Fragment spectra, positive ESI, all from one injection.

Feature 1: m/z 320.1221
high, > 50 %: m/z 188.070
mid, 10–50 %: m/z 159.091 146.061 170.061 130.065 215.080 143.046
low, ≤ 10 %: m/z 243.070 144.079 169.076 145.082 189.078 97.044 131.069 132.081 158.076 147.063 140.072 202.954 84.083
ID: Tentatively aspartyltryptophan, NC(CC(=O)O)C(=O)NC(Cc1c[nH]c2ccccc12)C(=O)O or a related isomer (C15H17N3O5, [M+H]+). Retention 175 s.
Ranked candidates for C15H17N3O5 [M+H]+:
aspartyltryptophan, NC(CC(=O)O)C(=O)NC(Cc1c[nH]c2ccccc12)C(=O)O: 0.60
NC(CC(=O)NC(Cc1c[nH]c2ccccc12)C(=O)O)C(=O)O: 0.04
something else: 0.36
Assigned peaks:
m/z 215.080 C12H11N2O2+
m/z 188.070 C11H10NO2+
m/z 170.061 C11H8NO+
m/z 169.076 C11H9N2+
m/z 159.091 C10H11N2+
m/z 146.061 C9H8NO+
m/z 143.046 C5H7N2O3+
m/z 132.081 C9H10N+
m/z 130.065 C9H8N+

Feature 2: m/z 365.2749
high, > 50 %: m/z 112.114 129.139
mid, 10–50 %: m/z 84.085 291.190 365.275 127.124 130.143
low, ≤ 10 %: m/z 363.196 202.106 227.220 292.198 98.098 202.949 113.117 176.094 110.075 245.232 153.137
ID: Small ions: 129.139 C7H17N2+, 127.124 C7H15N2+. Retention 224 s.

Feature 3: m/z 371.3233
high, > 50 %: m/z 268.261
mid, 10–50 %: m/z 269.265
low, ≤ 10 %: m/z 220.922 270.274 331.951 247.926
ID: Best ion formula, uncertain: C21H43N2O3+. Retention 387 s.
Assigned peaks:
m/z 268.261 C17H34NO+

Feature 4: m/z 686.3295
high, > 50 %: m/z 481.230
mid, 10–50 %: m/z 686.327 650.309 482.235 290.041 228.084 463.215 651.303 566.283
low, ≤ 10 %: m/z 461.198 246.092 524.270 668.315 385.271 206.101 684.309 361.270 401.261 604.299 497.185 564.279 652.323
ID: Likely formula C31H54NO12P ([M+Na]+, ion C31H54NNaO12P+). Another ion of the same compound would help confirm this. Retention 405 s.
Assigned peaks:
m/z 686.327 C31H54NNaO12P+ (precursor)
m/z 668.315 C31H52NNaO11P+ (H2O lost)
m/z 206.101 C8H16NO5+

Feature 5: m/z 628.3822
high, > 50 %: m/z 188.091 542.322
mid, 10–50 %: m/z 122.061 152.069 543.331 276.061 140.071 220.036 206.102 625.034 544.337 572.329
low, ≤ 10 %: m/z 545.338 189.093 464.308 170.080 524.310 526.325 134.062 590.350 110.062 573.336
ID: Ranked ion formulas (unconfirmed): C36H54NO8+ 0.13. Retention 431 s.

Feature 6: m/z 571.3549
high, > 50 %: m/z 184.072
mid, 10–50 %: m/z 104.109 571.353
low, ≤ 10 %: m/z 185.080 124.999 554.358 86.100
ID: The ion is C28H54NNaO7P+. The selected precursor is its M+1 isotope peak. Retention 443 s.

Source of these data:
Source given for the study: food metagenome
Mass spectrometer: maXis
Preparation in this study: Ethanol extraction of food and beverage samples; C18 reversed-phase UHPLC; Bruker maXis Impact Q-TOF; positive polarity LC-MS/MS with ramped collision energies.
Extract: ethanol
Material: food and beverage
Method: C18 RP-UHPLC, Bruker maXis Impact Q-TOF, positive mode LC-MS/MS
Study: Global Foodomics dataset 3500
Repository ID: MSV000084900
